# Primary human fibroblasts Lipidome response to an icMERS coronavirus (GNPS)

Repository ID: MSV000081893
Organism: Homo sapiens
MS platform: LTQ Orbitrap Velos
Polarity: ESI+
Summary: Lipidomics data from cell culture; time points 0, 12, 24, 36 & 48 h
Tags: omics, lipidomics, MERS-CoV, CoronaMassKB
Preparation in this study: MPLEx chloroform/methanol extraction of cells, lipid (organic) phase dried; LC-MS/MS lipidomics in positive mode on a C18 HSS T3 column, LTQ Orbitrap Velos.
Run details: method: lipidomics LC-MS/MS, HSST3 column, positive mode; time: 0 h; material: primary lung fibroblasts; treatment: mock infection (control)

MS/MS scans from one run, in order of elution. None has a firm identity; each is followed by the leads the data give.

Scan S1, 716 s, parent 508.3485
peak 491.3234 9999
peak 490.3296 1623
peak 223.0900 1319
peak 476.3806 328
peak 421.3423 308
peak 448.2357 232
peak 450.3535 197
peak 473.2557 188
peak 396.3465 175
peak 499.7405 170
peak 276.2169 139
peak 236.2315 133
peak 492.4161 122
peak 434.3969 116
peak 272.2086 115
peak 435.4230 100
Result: Precursor loses NH3 to 491.3234.

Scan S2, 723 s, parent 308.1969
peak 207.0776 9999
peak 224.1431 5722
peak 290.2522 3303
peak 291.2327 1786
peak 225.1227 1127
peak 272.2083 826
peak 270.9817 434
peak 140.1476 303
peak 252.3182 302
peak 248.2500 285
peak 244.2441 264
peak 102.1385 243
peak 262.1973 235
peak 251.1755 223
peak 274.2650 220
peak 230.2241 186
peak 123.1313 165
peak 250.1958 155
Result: Ion formula probably C16H26N3O3+.

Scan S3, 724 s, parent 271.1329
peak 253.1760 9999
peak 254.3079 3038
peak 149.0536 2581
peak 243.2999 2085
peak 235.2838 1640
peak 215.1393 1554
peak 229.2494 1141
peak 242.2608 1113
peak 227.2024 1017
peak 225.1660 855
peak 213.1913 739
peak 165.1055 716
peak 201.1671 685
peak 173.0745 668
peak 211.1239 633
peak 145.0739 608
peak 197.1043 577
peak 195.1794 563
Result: Ion formula C17H19O3+; adduct and structure open. This scan alone may not settle the call.

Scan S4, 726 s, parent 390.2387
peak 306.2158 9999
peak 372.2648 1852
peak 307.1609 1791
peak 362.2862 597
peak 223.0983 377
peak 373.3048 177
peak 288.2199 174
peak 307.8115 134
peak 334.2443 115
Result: Ion formula probably C21H32N3O4+. This scan alone may not settle the call.
Peaks: 306.2158: C17H28N3O2+

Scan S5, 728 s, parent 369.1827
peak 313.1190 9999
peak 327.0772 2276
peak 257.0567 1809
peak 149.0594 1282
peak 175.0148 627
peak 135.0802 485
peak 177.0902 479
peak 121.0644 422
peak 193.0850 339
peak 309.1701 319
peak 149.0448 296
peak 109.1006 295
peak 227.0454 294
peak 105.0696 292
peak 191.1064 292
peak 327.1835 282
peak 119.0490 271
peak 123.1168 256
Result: Precursor loses C4H8 to 313.1190. Formula candidates: C19H30O5P+ (82% of fragment height).

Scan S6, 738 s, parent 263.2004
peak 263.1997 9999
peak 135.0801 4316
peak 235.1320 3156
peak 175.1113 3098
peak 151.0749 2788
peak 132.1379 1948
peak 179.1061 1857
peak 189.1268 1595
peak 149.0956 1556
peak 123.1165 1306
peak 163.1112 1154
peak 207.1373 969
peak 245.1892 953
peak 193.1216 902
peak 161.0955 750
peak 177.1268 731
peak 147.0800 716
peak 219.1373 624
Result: Ion formula probably C17H27O2+.
Peaks: 263.1997: C17H27O2+ (precursor); 245.1892: C17H25O+; 219.1373: C14H19O2+; 207.1373: C13H19O2+; 193.1216: C12H17O2+; 189.1268: C13H17O+; 179.1061: C11H15O2+; 177.1268: C12H17O+; 175.1113: C12H15O+; 163.1112: C11H15O+; 161.0955: C11H13O+; 151.0749: C9H11O2+; 149.0956: C10H13O+; 147.0800: C10H11O+; 135.0801: C9H11O+; 123.1165: C9H15+

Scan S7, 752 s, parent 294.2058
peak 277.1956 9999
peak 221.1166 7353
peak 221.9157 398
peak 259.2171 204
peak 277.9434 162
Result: Ion formula probably C17H28NO3+. Much of the strong signal is not assigned to this ion.

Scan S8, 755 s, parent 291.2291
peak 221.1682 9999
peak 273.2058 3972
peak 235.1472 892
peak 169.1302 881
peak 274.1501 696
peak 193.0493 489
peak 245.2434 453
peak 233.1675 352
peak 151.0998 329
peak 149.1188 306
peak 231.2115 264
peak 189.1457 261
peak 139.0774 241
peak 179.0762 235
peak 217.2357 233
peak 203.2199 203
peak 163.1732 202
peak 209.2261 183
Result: Ion formula C17H32NaO2+; adduct and structure open. Another ion of the same compound would help confirm this. Much of the strong signal is not assigned to this ion.

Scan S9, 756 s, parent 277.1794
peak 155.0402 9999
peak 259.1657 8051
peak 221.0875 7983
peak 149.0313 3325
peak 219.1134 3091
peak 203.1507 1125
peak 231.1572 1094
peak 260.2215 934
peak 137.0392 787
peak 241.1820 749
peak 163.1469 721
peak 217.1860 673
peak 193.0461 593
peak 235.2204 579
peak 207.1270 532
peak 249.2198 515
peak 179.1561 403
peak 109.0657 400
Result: Ion formula probably C17H25O3+. Much of the strong signal is not assigned to this ion.

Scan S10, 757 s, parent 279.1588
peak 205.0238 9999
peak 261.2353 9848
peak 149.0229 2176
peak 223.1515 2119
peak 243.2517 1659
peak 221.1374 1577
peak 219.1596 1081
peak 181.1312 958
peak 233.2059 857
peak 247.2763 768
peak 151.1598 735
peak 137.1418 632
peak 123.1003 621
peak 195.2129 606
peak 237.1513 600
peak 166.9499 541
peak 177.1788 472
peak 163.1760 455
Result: Ion formula probably C16H23O4+. Much of the strong signal is not assigned to this ion.

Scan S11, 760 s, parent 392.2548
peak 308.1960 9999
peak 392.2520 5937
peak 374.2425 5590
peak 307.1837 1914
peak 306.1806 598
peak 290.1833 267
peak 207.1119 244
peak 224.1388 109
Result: Ion formula probably C21H34N3O4+. This scan alone may not settle the call.
Peaks: 392.2520: C21H34N3O4+ (precursor); 374.2425: C21H32N3O3+; 308.1960: C16H26N3O3+; 306.1806: C16H24N3O3+

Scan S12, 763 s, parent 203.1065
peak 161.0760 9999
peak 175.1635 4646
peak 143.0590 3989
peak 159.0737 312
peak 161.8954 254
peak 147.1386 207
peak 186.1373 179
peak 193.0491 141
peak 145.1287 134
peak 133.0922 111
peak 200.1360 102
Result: Ion formula C13H15O2+; adduct and structure open. This scan alone may not settle the call. Much of the strong signal is not assigned to this ion.

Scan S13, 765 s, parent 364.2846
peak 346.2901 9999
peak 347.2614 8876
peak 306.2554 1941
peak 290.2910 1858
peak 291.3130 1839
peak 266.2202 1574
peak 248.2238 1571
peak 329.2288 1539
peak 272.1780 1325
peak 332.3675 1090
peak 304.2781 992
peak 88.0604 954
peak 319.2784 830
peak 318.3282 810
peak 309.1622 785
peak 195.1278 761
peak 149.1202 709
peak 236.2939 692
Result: Ion formula probably C22H38NO3+.

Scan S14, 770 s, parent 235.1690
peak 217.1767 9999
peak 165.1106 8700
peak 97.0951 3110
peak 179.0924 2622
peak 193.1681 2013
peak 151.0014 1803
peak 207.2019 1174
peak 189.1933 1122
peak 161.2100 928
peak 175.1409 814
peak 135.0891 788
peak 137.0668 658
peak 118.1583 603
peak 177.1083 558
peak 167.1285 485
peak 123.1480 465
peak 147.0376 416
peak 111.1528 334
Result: Ion formula probably C15H23O2+. This scan alone may not settle the call. Much of the strong signal is not assigned to this ion.

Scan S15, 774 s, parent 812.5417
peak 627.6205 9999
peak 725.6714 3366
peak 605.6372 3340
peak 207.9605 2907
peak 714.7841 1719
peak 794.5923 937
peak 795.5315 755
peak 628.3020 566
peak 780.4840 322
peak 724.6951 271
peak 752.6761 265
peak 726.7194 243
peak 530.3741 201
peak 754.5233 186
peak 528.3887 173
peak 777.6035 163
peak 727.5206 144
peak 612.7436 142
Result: Ion formula probably C44H79NO10P+. Much of the strong signal is not assigned to this ion.

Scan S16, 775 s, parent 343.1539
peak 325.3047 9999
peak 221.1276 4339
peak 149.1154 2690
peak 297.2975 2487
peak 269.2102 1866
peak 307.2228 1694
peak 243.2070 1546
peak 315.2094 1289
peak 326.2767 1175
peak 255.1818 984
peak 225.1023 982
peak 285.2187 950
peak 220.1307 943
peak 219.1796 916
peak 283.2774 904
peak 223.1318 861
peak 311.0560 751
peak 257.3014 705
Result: Ion formula probably C20H23O5+. Much of the strong signal is not assigned to this ion.

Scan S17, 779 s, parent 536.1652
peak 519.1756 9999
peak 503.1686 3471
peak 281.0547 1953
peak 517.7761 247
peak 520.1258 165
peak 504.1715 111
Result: Likely siloxane background ion. This scan alone may not settle the call.

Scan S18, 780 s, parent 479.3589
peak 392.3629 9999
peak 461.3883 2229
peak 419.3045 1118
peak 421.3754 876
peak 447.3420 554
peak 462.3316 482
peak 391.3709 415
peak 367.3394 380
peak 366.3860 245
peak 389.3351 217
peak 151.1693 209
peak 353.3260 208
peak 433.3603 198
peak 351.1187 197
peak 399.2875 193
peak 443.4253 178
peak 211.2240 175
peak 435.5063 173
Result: Formula candidates: C26H47N4O4+ (51% of fragment height). If right, neutral C26H46N4O4, [M+H]+. If C26H47N4O4+: peaks explained: 462.3316 C26H44N3O4+, 392.3629 C24H46N3O+.

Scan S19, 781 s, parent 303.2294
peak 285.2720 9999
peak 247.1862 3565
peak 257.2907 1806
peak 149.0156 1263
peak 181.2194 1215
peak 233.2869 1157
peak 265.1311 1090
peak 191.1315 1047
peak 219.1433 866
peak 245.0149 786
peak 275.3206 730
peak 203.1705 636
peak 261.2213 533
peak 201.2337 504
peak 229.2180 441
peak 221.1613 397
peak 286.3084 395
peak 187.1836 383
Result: Ion formula C18H32NaO2+; adduct and structure open. Another ion of the same compound would help confirm this.

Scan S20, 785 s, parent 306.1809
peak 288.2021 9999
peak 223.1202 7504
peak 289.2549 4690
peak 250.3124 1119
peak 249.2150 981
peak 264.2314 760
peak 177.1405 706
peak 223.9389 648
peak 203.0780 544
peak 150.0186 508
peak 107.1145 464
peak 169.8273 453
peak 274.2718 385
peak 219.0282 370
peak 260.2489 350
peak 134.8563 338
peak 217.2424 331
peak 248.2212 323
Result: Ion formula probably C16H24N3O3+. This scan alone may not settle the call.

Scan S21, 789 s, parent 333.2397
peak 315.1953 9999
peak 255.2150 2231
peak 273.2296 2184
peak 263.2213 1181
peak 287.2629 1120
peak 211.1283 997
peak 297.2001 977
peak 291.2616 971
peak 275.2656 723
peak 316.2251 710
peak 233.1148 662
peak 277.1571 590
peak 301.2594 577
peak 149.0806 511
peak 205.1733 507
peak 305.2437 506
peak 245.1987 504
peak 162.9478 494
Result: Ion formula probably C21H33O3+. This spectrum alone may not be enough to confirm it. Much of the strong signal is not assigned to this ion.

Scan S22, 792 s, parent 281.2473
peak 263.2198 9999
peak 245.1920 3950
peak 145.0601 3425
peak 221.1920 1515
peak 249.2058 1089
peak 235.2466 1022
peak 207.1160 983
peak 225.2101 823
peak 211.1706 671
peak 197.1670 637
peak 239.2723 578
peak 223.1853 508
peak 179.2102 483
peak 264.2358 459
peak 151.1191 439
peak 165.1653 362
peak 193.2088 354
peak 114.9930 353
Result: Ion formula probably C18H33O2+. This scan alone may not settle the call. Much of the strong signal is not assigned to this ion.

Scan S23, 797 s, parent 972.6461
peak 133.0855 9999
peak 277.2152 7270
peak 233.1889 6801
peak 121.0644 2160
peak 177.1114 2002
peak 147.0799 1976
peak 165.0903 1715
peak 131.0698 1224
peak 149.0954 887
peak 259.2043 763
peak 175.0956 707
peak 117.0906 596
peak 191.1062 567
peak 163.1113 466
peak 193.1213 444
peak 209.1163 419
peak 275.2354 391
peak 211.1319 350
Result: C48H94NO18+; most likely C48H90O18 as [M+NH4]+. No structure assigned.
Peaks: 277.2152: C18H29O2+; 259.2043: C18H27O+; 233.1889: C16H25O+; 209.1163: C12H17O3+; 193.1213: C12H17O2+; 191.1062: C12H15O2+; 177.1114: C8H17O4+; 175.0956: C8H15O4+; 165.0903: C10H13O2+; 163.1113: C11H15O+; 149.0954: C10H13O+; 147.0799: C10H11O+; 133.0855: C6H13O3+; 131.0698: C6H11O3+; 121.0644: C8H9O+; 117.0906: C6H13O2+
Chance of each structure for C48H90O18 [M+NH4]+: 0.20 CC(C)(C)CC(C)(C)c1ccc(OCCOCCOCCOCCOCCOCCOCCOCCOCCOCCOCCOCCOCCOCCOCCOCCOCCO)cc1; 0.18 CCCCCCCCc1ccc(OCCOCCOCCOCCOCCOCCOCCOCCOCCOCCOCCOCCOCCOCCOCCOCCOCCO)cc1; 0.62 something else

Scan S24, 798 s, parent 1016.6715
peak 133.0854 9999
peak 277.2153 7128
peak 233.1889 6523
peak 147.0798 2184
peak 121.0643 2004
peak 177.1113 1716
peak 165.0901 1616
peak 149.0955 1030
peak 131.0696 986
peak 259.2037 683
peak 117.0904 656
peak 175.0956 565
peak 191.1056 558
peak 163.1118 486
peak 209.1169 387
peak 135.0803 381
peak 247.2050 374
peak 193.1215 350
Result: C50H98NO19+; most likely C50H94O19 as [M+NH4]+. No structure assigned.
Peaks: 277.2153: C18H29O2+; 259.2037: C18H27O+; 233.1889: C16H25O+; 191.1056: C12H15O2+; 177.1113: C8H17O4+; 175.0956: C8H15O4+; 165.0901: C10H13O2+; 163.1118: C11H15O+; 149.0955: C10H13O+; 147.0798: C10H11O+; 133.0854: C6H13O3+; 131.0696: C6H11O3+; 121.0643: C8H9O+; 117.0904: C6H13O2+
Chance of each structure for C50H94O19 [M+NH4]+: 0.18 CC(C)(C)CC(C)(C)c1ccc(OCCOCCOCCOCCOCCOCCOCCOCCOCCOCCOCCOCCOCCOCCOCCOCCOCCOCCO)cc1; 0.18 CCCCCCCCc1ccc(OCCOCCOCCOCCOCCOCCOCCOCCOCCOCCOCCOCCOCCOCCOCCOCCOCCOCCO)cc1; 0.64 something else

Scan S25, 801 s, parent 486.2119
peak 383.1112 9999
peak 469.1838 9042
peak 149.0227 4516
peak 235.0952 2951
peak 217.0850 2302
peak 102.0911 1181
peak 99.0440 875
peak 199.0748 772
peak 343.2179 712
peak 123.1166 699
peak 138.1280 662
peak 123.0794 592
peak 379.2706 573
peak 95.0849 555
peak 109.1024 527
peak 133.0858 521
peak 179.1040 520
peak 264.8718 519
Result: C26H32NO8+; most likely C26H28O8 as [M+NH4]+. No structure assigned.
Peaks: 469.1838: C26H29O8+; 383.1112: C21H19O7+; 235.0952: C13H15O4+; 217.0850: C13H13O3+; 199.0748: C13H11O2+; 149.0227: C8H5O3+; 133.0858: C6H13O3+; 123.1166: C9H15+; 123.0794: C8H11O+; 99.0440: C5H7O2+; 95.0849: C7H11+
Chance of each structure for C26H28O8 [M+NH4]+: 0.12 CC1(C)COC(=O)c2ccc(cc2)C(=O)OCC(C)(C)COC(=O)c2ccc(cc2)C(=O)OC1; 0.12 CC1(C)COC(=O)c2cccc(c2)C(=O)OCC(C)(C)COC(=O)c2cccc(c2)C(=O)OC1; 0.12 CC1(C)COC(=O)c2ccccc2C(=O)OCC(C)(C)COC(=O)c2ccccc2C(=O)OC1; 0.04 O=C1OCCCCCOC(=O)c2ccc(cc2)C(=O)OCCCCCOC(=O)c2ccc1cc2; 0.60 something else
